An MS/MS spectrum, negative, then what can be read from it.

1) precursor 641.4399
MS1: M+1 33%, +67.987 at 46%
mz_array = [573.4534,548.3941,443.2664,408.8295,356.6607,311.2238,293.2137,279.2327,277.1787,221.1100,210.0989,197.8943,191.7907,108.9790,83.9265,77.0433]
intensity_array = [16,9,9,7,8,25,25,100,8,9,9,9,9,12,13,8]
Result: Best ion formula, uncertain: C37H62NaO7-. This ion alone may not settle the call. Estimated probability 0.56. Retention 9.9 min. CE 30.

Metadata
Organism or sample type: Helicoverpa armigera
Mass spectrometer: Thermo Fusion Tribrid Orbitrap
Run details: time: early response (0.5-6 h); material: whole larvae; method: negative mode; medium: artificial diet; treatment: artificial diet (control); sample source: Early
Data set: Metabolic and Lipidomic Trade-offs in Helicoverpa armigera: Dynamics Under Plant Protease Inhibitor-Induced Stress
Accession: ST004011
